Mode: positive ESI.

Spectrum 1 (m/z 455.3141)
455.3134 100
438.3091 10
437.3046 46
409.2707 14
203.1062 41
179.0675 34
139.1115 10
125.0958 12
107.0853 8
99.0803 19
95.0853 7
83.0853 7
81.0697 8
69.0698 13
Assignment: Best ion formula, uncertain: C29H43O4+. This scan alone may not settle the call. Eluted at 6.8 min.
Peak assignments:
- 69.0698 C5H9+
- 81.0697 C6H9+
- 83.0853 C6H11+
- 95.0853 C7H11+
- 99.0803 C6H11O+
- 107.0853 C8H11+
- 125.0958 C8H13O+
- 139.1115 C9H15O+
- 203.1062 C13H15O2+
- 437.3046 C29H41O3+ (H2O lost)
- 455.3134 precursor

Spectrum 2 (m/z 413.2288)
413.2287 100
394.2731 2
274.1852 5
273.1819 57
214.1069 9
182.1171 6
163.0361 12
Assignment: [M+Na]+ of C23H34O5; a weak lead is Tricycloalternarene D, CC(=O)COC(C)CCCC(C)C1=CCC2(C)OC3=C(CC12)C(=O)C(O)CC3 or something close to it. Eluted at 6.6 min.
Peak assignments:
- 163.0361 C7H8NaO3+
- 273.1819 C16H26NaO2+
- 413.2287 precursor
Possible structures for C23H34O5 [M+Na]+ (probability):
- 42% Tricycloalternarene D, CC(=O)COC(C)CCCC(C)C1=CCC2(C)OC3=C(CC12)C(=O)C(O)CC3
- 10% CC(=O)OCC(C)CCCC(C)C1=CCC2(C)OC3=C(CC12)C(=O)C(O)CC3
- 48% not listed

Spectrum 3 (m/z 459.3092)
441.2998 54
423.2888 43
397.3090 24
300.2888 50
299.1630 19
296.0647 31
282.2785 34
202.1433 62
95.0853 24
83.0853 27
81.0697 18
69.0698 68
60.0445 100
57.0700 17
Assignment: Ion C28H43O5+, likely [M+H]+ of C28H42O5; structure open. Eluted at 6.6 min.
Peak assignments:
- 57.0700 C4H9+
- 69.0698 C5H9+
- 81.0697 C6H9+
- 83.0853 C6H11+
- 95.0853 C7H11+
- 299.1630 C19H23O3+
- 397.3090 C27H41O2+ (CH2O3 lost)
- 423.2888 C28H39O3+ (2 H2O lost)
- 441.2998 C28H41O4+ (H2O lost)
Possible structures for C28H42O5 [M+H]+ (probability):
- 11% CC(C)C(C)C=CC(C)C1CCC2(O)C3=CC(=O)C45CC(O)CCC4(C)C3(CCC12C)OO5 (in silico)
- 89% not listed

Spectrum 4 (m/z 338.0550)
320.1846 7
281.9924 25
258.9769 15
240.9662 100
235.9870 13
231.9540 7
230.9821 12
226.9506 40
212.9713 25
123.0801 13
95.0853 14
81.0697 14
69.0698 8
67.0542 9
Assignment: Reads as inorganic or metal-containing ion. Eluted at 6.6 min.

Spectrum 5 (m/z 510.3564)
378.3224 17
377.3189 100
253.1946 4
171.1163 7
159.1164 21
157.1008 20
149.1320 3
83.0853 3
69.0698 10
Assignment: Best ion formula, uncertain: C32H48NO4+. Eluted at 6.8 min.
Peak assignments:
- 69.0698 C5H9+
- 157.1008 C12H13+
- 159.1164 C12H15+
- 171.1163 C13H15+
- 377.3189 C28H41+

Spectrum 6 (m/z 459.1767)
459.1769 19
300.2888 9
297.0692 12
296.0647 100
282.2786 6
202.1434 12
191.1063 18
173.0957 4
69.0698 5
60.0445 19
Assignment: Ion C26H28NaO6+, likely [M+Na]+ of C26H28O6; structure open. This scan alone may not settle the call. Eluted at 6.5 min.
Peak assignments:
- 69.0698 C5H9+
- 173.0957 C12H13O+
- 191.1063 C12H15O2+
- 296.0647 C15H13NaO5+•
- 459.1769 precursor

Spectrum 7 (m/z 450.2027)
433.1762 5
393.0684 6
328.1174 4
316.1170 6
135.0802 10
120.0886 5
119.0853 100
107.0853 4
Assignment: Ion C24H33ClNO5+, likely [M+NH4]+ of C24H29ClO5; structure open. Another ion of the same compound would help confirm this. Eluted at 6.8 min.
Peak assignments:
- 107.0853 C8H11+
- 119.0853 C9H11+
- 135.0802 C9H11O+
- 316.1170 C17H18NO5+
- 433.1762 C24H30ClO5+ (NH3 lost)

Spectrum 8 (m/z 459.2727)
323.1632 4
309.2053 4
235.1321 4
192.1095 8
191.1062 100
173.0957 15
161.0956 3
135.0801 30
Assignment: [M+H]+ of C27H38O6, probably CCCCOCCOCC(O)COc1ccc(C(C)(C)c2ccc(OCC3CO3)cc2)cc1. Class: Benzene and substituted derivatives. Eluted at 6.7 min.
Peak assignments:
- 135.0801 C9H11O+
- 173.0957 C12H13O+
- 191.1062 C12H15O2+ (*C(C)(C)c1ccc(OCC2CO2)cc1)
- 235.1321 C14H19O3+
- 309.2053 C18H29O4+ (*C(C)(C)c1ccc(OCC(O)COCCOCCCC)cc1)
Possible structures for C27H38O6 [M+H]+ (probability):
- 71% CCCCOCCOCC(O)COc1ccc(C(C)(C)c2ccc(OCC3CO3)cc2)cc1
- 29% not listed

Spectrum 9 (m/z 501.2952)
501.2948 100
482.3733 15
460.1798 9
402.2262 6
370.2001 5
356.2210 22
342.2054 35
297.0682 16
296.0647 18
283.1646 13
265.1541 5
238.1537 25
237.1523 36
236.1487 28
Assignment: Best ion formula, uncertain: C28H41N2O6+. Eluted at 6.5 min.

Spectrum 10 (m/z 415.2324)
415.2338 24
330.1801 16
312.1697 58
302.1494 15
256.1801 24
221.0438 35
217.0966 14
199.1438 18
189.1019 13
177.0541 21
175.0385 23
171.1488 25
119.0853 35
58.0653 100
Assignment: [M+H]+ of C22H30N4O4; probably Tentoxin, CC(C)CC1NC(=O)C(C)N(C)C(=O)CNC(=O)C(=Cc2ccccc2)N(C)C1=O or a near isomer. Eluted at 6.8 min.
Peak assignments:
- 58.0653 C3H8N+
- 119.0853 C9H11+
- 171.1488 C9H19N2O+
- 175.0385 C10H7O3+
- 177.0541 C10H9O3+
- 189.1019 C11H13N2O+
- 199.1438 C10H19N2O2+
- 217.0966 C12H13N2O2+
- 256.1801 C16H22N3+
- 302.1494 C16H20N3O3+
- 312.1697 C18H22N3O2+
- 330.1801 C18H24N3O3+ (C4H7NO lost)
- 415.2338 precursor
Possible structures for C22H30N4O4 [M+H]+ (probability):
- 25% Tentoxin, CC(C)CC1NC(=O)C(C)N(C)C(=O)CNC(=O)C(=Cc2ccccc2)N(C)C1=O
- 75% not listed

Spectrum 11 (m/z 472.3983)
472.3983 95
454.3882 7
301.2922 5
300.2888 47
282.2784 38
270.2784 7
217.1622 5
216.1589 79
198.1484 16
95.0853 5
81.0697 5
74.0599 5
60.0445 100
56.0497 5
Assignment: A weak lead: Cer 27:1;O4, C27H53NO5, [M+H]+. Eluted at 6.7 min.
Peak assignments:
- 56.0497 C3H6N+
- 60.0445 C2H6NO+
- 74.0599 C3H8NO+
- 81.0697 C6H9+
- 95.0853 C7H11+
- 198.1484 C11H20NO2+
- 216.1589 C11H22NO3+
- 270.2784 C17H36NO+
- 282.2784 C18H36NO+
- 300.2888 C18H38NO2+
- 454.3882 C27H52NO4+ (H2O lost)
- 472.3983 precursor

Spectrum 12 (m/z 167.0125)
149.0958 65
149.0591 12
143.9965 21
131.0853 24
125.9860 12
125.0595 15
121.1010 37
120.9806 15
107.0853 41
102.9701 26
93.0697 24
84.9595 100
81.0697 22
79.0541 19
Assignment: Best ion formula, uncertain: C11H3O2+. Possibly formed in the source. Much of the strong signal is not assigned to this ion. Eluted at 6.8 min.

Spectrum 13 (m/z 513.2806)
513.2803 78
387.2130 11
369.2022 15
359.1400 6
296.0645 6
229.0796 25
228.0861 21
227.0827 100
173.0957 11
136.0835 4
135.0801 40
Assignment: Ion C28H42NaO7+, likely [M+Na]+ of C28H42O7; structure open. This scan alone may not settle the call. Eluted at 6.6 min.
Peak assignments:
- 135.0801 C9H11O+
- 173.0957 C12H13O+
- 369.2022 C21H30NaO4+
- 387.2130 C21H32NaO5+
- 513.2803 precursor

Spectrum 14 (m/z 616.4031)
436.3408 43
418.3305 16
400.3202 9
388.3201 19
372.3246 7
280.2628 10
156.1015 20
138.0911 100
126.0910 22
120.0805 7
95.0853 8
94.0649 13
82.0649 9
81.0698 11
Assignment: Ion C32H58NO10+, likely [M+H]+ of C32H57NO10; structure open. Eluted at 6.7 min.
Peak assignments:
- 81.0698 C6H9+
- 82.0649 C5H8N+
- 94.0649 C6H8N+
- 95.0853 C7H11+
- 120.0805 C8H10N+
- 126.0910 C7H12NO+
- 138.0911 C8H12NO+
- 156.1015 C8H14NO2+
- 280.2628 C18H34NO+
- 372.3246 C25H42NO+
- 388.3201 C25H42NO2+
- 418.3305 C26H44NO3+
- 436.3408 C26H46NO4+

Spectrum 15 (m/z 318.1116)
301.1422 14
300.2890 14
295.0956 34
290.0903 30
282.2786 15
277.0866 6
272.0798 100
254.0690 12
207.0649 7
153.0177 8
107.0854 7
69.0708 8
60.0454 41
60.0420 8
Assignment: Small ions: 107.0854 C8H11+. Eluted at 6.6 min.

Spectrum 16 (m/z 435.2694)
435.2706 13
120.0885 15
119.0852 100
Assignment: Best ion formula, uncertain: C23H40NaO6+. Eluted at 6.8 min.
Peak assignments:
- 119.0852 C9H11+
- 435.2706 precursor

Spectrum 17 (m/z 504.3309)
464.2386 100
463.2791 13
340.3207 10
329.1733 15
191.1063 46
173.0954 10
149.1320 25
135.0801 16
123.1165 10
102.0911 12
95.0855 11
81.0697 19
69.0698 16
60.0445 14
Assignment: Best ion formula, uncertain: C29H46NO6+. This scan alone may not settle the call. Eluted at 6.7 min.
Peak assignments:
- 60.0445 C2H6NO+
- 69.0698 C5H9+
- 81.0697 C6H9+
- 95.0855 C7H11+
- 102.0911 C5H12NO+
- 123.1165 C9H15+
- 135.0801 C9H11O+
- 149.1320 C11H17+
- 173.0954 C12H13O+
- 191.1063 C12H15O2+
- 329.1733 C20H25O4+
- 340.3207 C21H42NO2+

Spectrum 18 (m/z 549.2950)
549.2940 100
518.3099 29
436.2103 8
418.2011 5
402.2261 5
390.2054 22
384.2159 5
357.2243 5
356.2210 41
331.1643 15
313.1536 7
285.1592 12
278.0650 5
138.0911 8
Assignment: Small ions: 138.0911 C8H12NO+. Eluted at 6.8 min.

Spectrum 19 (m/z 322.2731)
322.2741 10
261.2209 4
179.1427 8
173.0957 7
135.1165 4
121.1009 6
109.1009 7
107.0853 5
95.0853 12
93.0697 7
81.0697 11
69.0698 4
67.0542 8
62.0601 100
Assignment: A weak lead: NAE 18:3, C20H35NO2, [M+H]+. Eluted at 6.7 min.
Peak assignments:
- 62.0601 C2H8NO+
- 67.0542 C5H7+
- 81.0697 C6H9+
- 93.0697 C7H9+
- 95.0853 C7H11+
- 107.0853 C8H11+
- 109.1009 C8H13+
- 121.1009 C9H13+
- 135.1165 C10H15+
- 173.0957 C12H13O+
- 179.1427 C12H19O+
- 322.2741 precursor

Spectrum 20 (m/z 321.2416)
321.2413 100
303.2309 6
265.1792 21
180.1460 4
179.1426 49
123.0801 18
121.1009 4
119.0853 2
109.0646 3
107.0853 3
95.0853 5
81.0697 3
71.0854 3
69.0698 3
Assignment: A weak lead: FA 20:4;O, C20H32O3, [M+H]+. Eluted at 6.6 min.
Peak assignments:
- 69.0698 C5H9+
- 71.0854 C5H11+
- 81.0697 C6H9+
- 95.0853 C7H11+
- 107.0853 C8H11+
- 109.0646 C7H9O+
- 119.0853 C9H11+
- 121.1009 C9H13+
- 123.0801 C8H11O+
- 179.1426 C12H19O+
- 265.1792 C16H25O3+ (C4H8 lost)
- 303.2309 C20H31O2+ (H2O lost)
- 321.2413 precursor

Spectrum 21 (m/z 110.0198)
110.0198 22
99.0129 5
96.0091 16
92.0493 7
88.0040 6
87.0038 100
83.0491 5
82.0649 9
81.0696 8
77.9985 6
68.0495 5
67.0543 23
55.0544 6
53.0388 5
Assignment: No confident match or formula. Eluted at 6.8 min.

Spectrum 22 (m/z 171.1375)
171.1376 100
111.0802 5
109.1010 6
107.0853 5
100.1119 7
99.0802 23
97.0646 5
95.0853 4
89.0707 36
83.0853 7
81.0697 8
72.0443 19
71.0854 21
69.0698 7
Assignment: Ion C10H19O2+, likely [M+H]+ of C10H18O2; structure open. Eluted at 6.7 min.
Peak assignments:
- 69.0698 C5H9+
- 71.0854 C5H11+
- 81.0697 C6H9+ (C4H10O2 lost)
- 83.0853 C6H11+ (C4H8O2 lost)
- 95.0853 C7H11+ (C3H8O2 lost)
- 97.0646 C6H9O+ (C4H10O lost)
- 99.0802 C6H11O+ (C4H8O lost)
- 107.0853 C8H11+ (C2H8O2 lost)
- 109.1010 C8H13+ (C2H6O2 lost)
- 111.0802 C7H11O+ (C3H8O lost)
- 171.1376 precursor
Possible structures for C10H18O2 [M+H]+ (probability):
- 12% 3-methylnonane-2,4-dione, CCCCCC(=O)C(C)C(C)=O
- 88% not listed

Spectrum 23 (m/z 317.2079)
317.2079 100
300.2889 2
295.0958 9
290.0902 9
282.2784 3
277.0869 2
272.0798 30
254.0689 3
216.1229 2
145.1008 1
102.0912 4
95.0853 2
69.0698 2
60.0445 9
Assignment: Best ion formula, uncertain: C18H30NaO3+. This scan alone may not settle the call. Eluted at 6.7 min.

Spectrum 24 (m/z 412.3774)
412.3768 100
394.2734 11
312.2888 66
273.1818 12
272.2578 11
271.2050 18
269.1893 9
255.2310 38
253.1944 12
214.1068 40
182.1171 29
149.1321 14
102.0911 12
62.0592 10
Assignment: Best ion formula, uncertain: C25H50NO3+. Eluted at 6.7 min.
Peak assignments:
- 62.0592 C2H8NO+
- 102.0911 C5H12NO+
- 149.1321 C11H17+
- 182.1171 C10H16NO2+
- 255.2310 C16H31O2+
- 272.2578 C16H34NO2+
- 312.2888 C19H38NO2+
- 412.3768 precursor
Possible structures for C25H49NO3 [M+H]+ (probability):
- 15% CCCCCCCCCCCCCC(=O)OCCN1C(C)(C)CC(O)CC1(C)C (in silico)
- 85% not listed

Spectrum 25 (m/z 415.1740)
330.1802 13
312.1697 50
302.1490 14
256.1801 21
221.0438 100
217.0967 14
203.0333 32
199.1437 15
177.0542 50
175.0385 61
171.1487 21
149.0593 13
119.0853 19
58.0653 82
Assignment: Ion C23H27O7+, likely [M+H]+ of C23H26O7; structure open. Eluted at 6.7 min.
Peak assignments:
- 119.0853 C9H11+
- 149.0593 C9H9O2+
- 175.0385 C10H7O3+
- 177.0542 C10H9O3+
- 203.0333 C11H7O4+
- 221.0438 C11H9O5+

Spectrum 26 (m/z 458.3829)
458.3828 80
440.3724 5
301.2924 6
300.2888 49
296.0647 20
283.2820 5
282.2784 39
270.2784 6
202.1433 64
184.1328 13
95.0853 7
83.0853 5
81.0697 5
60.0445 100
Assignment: A weak lead: Cer 26:0;O5, C26H53NO6, [M+H-H2O]+. Eluted at 6.6 min.
Peak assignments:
- 60.0445 C2H6NO+
- 81.0697 C6H9+
- 83.0853 C6H11+
- 95.0853 C7H11+
- 184.1328 C10H18NO2+
- 202.1433 C10H20NO3+
- 270.2784 C17H36NO+
- 282.2784 C18H36NO+
- 300.2888 C18H38NO2+
- 440.3724 C26H50NO4+ (H2O lost)
- 458.3828 precursor

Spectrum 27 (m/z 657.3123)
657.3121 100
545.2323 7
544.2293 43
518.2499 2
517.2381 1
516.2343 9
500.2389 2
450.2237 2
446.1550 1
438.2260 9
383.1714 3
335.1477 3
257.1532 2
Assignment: Best ion formula, uncertain: C36H46N2NaO8+. Eluted at 6.6 min.
Peak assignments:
- 335.1477 C18H23O6+
- 383.1714 C23H24N2NaO2+
- 438.2260 C26H32NO5+
- 450.2237 C25H33NNaO5+
- 500.2389 C29H35NNaO5+
- 516.2343 C29H35NNaO6+
- 518.2499 C29H37NNaO6+
- 544.2293 C30H35NNaO7+
- 657.3121 precursor

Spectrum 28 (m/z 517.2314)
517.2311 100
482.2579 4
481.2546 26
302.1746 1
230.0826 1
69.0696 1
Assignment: Ion C27H39ClNaO6+, likely [M+Na]+ of C27H39ClO6; structure open. Eluted at 6.6 min.
Peak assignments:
- 481.2546 C27H38NaO6+ (HCl lost)
- 517.2311 precursor

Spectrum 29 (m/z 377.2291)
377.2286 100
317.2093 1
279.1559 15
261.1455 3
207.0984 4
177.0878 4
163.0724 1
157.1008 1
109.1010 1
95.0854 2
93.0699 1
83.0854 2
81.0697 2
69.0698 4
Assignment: Ion C20H34NaO5+, likely [M+Na]+ of C20H34O5; structure open. Eluted at 6.6 min.
Peak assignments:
- 69.0698 C5H9+
- 81.0697 C6H9+
- 83.0854 C6H11+
- 93.0699 C7H9+
- 95.0854 C7H11+
- 109.1010 C8H13+
- 157.1008 C12H13+
- 163.0724 C8H12NaO2+
- 177.0878 C9H14NaO2+
- 207.0984 C10H16NaO3+
- 261.1455 C14H22NaO3+
- 279.1559 C14H24NaO4+ (C6H10O lost)
- 317.2093 C20H29O3+ (H5NaO2 lost)
- 377.2286 precursor
Possible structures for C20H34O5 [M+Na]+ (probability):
- 7% CCC1OC(=O)C(C)=CC(C)C(O)C(C)CCC(=O)C(C)C(O)C1C
- 6% CCC1OC(=O)C(C)C(O)C(C)C(O)C(C)CCC(=O)C(C)=CC1C
- 87% not listed

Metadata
Source: Alternaria
MS platform: Q Exactive
Material: fungal culture extract
Method: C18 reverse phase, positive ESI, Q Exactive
Extract: ethyl acetate
Time: 3 weeks
Title: Chemical and Genetic Fungal Diversity
